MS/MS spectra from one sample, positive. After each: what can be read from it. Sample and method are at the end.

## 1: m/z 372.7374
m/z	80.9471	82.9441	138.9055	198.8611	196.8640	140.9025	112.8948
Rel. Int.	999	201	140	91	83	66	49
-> Likely inorganic or metal-containing ion. It comes off at 1.0 min.

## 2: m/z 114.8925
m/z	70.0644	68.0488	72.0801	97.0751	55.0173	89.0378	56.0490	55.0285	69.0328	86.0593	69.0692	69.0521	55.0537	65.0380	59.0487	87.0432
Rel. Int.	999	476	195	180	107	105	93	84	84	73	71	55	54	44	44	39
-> Unassigned. It comes off at 1.0 min.

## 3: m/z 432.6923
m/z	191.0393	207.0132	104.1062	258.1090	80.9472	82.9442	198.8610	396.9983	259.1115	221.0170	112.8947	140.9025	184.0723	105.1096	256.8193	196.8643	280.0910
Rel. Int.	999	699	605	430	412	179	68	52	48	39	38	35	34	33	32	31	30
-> Likely inorganic or metal-containing ion. This scan alone may not settle the call. It comes off at 1.0 min.

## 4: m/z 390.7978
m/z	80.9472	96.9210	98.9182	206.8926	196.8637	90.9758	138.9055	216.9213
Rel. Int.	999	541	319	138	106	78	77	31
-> Likely inorganic or metal-containing ion. It comes off at 1.0 min.

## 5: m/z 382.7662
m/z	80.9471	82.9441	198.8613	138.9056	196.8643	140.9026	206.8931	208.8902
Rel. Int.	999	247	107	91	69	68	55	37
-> Likely inorganic or metal-containing ion. It comes off at 1.0 min.

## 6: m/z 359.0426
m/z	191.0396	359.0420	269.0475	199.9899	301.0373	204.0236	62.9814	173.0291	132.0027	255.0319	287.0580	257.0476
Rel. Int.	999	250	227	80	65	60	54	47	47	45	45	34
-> Ranked ion formulas (unconfirmed): C9H12N4NaO10+ 0.32; C15H11N4O5S+ 0.16. It comes off at 1.0 min.

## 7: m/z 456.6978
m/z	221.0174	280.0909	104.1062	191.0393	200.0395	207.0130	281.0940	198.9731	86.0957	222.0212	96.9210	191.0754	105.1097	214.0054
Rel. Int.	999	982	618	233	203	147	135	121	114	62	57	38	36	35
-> By mass alone: 104.1062 C5H14NO+, 86.0957 C5H12N+. Possible markers: 104.1062 (choline). It comes off at 1.0 min.

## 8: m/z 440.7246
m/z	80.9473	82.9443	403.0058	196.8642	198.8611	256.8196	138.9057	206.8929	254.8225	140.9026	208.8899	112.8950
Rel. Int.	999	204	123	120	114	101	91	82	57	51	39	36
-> Likely inorganic or metal-containing ion. It comes off at 1.0 min.

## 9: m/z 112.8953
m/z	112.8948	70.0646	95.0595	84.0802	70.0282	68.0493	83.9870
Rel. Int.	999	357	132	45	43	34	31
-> Not annotated. It comes off at 1.0 min.

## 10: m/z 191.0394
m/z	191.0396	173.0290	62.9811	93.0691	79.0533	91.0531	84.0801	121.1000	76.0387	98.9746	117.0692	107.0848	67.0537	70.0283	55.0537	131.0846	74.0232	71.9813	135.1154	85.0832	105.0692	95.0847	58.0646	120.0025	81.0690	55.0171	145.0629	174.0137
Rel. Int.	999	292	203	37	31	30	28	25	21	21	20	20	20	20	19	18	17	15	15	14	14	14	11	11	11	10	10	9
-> Neutral losses: H2O to 173.0290. By mass alone: 117.0692 C9H9+. It comes off at 1.0 min.

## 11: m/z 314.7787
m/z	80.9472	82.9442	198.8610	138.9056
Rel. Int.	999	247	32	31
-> Likely inorganic or metal-containing ion. It comes off at 1.0 min.

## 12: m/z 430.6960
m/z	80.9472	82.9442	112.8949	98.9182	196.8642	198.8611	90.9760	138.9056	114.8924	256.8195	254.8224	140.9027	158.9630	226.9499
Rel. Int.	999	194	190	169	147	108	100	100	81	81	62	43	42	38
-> Likely inorganic or metal-containing ion. It comes off at 1.0 min.

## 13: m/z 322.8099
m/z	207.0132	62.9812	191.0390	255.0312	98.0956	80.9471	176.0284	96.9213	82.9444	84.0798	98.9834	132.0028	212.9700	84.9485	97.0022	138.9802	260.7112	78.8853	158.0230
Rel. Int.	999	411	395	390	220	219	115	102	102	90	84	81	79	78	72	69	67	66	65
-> By mass alone: 98.0956 C6H12N+, 84.0798 C5H10N+. It comes off at 1.0 min.

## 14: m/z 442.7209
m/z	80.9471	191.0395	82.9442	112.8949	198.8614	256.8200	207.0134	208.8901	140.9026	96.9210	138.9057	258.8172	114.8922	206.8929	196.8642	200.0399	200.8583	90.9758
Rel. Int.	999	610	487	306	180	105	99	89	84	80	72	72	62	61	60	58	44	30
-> Likely inorganic or metal-containing ion. It comes off at 1.0 min.

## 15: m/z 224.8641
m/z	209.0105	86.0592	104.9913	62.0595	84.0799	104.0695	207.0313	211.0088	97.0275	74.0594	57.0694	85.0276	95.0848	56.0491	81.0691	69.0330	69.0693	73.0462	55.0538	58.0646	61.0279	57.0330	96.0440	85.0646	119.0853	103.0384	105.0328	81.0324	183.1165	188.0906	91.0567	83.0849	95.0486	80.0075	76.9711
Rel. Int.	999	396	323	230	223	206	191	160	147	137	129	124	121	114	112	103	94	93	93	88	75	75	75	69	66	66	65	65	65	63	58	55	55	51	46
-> No confident match or formula. It comes off at 1.0 min.

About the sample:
Sample origin: Homo sapiens
Mass spectrometer: Orbitrap Fusion Lumos
Study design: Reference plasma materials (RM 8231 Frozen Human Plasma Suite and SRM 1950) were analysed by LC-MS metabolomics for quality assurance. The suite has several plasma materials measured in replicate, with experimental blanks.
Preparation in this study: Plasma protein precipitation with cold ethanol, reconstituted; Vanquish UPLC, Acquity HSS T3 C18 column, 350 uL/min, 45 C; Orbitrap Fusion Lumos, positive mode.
Method: C18 HSS T3, positive mode
Material: plasma (NIST RM 8231 suite)
Extract: cold ethanol protein precipitation
Group: suite 3 material B
Data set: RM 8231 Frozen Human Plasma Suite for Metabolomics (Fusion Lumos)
